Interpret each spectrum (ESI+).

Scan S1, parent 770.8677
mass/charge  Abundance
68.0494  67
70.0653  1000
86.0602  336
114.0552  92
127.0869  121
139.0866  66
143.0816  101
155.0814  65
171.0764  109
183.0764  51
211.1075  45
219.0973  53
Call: Fragments with one fitting formula: 171.0764 C7H11N2O3+, 155.0814 C7H11N2O2+, 143.0816 C6H11N2O2+, 139.0866 C7H11N2O+, 127.0869 C6H11N2O+, 114.0552 C5H8NO2+, 86.0602 C4H8NO+, 70.0653 C4H8N+, 68.0494 C4H6N+. Often a marker: 70.0653 (proline immonium); isomers are possible. CE 80.

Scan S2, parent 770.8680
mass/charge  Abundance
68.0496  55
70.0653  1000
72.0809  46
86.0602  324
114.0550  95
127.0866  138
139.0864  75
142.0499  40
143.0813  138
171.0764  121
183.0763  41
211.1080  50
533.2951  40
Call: Fragments with one fitting formula: 171.0764 C7H11N2O3+, 143.0813 C6H11N2O2+, 139.0864 C7H11N2O+, 127.0866 C6H11N2O+, 114.0550 C5H8NO2+, 86.0602 C4H8NO+, 70.0653 C4H8N+, 68.0496 C4H6N+. Often a marker: 70.0653 (proline immonium); isomers are possible. CE 80.

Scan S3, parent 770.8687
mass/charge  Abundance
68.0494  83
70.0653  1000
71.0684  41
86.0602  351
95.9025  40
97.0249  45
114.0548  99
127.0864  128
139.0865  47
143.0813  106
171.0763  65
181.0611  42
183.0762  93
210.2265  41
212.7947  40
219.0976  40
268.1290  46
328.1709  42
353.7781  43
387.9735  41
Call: Fragments with one fitting formula: 171.0763 C7H11N2O3+, 143.0813 C6H11N2O2+, 127.0864 C6H11N2O+, 114.0548 C5H8NO2+, 86.0602 C4H8NO+, 70.0653 C4H8N+, 68.0494 C4H6N+. Often a marker: 70.0653 (proline immonium); isomers are possible. CE 80.

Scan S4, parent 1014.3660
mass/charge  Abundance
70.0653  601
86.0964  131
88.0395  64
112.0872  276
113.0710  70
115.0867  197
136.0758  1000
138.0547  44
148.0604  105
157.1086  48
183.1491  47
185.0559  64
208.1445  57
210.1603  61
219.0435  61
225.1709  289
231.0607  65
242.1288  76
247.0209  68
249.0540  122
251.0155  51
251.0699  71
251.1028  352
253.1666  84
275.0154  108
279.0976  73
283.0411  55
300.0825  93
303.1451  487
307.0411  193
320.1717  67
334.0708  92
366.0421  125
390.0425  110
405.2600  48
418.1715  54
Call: Fragments with one fitting formula: 148.0604 C5H10NO4+, 136.0758 C8H10NO+, 115.0867 C5H11N2O+, 113.0710 C5H9N2O+, 112.0872 C5H10N3+, 88.0395 C3H6NO2+, 86.0964 C5H12N+, 70.0653 C4H8N+. Often a marker: 136.0758 (tyrosine immonium), 70.0653 (proline immonium); isomers are possible. CE 40.

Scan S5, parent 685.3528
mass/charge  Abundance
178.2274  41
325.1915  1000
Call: Formula candidates: C37H53N2O8S+ (72% of fragment height). CE 40.

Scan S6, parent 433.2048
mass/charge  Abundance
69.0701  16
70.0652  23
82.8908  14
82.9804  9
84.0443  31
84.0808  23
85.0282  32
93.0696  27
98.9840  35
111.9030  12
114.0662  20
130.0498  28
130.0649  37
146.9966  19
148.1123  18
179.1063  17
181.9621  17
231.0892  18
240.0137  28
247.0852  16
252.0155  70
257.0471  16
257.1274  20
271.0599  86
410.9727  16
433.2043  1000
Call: Fragments with one fitting formula: 148.1123 C10H14N+, 130.0649 C9H8N+, 130.0498 C5H8NO3+, 114.0662 C4H8N3O+, 93.0696 C7H9+, 85.0282 C4H5O2+, 84.0808 C5H10N+, 84.0443 C4H6NO+, 70.0652 C4H8N+, 69.0701 C5H9+. Often a marker: 130.0649 (indole methylene), 84.0808 (lysine or pipecolate immonium), 84.0443 (glutamate or glutamine fragment); isomers are possible. CE 50.

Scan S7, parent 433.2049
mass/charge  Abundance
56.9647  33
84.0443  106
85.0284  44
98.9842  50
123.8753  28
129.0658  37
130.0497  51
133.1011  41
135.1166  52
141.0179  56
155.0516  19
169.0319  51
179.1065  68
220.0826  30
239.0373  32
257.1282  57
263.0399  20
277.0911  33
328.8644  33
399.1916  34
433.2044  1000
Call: Ion formula C18H34NaO10+; adduct and structure open. Another ion of the same compound would help confirm this. CE 50.

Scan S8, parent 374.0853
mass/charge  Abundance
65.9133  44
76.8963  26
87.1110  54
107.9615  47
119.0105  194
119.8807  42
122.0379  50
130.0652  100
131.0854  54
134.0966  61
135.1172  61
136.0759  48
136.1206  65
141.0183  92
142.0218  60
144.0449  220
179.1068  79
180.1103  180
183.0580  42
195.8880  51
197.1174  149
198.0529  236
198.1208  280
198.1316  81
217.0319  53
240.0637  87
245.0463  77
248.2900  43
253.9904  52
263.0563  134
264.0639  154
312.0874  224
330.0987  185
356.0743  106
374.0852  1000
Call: Ion C16H17NNaO8+, likely [M+Na]+ of C16H17NO8; structure open. A better scan would help confirm this. CE 30.
Fragment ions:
- 119.0105 C5H4NaO2+
- 130.0652 C9H8N+
- 131.0854 C10H11+
- 134.0966 C9H12N+
- 135.1172 C10H15+
- 136.0759 C8H10NO+
- 141.0183 C6H5O4+
- 144.0449 C9H6NO+
- 179.1068 C11H15O2+
- 198.0529 C10H9NNaO2+
- 217.0319 C6H10NaO7+
- 240.0637 C12H11NNaO3+
- 253.9904 C7H5NNaO8+
- 263.0563 C13H11O6+
- 264.0639 C14H11NNaO3+
- 356.0743 C16H15NNaO7+ loss of H2O
- 374.0852 precursor

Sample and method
Study organism: Homo sapiens
Project: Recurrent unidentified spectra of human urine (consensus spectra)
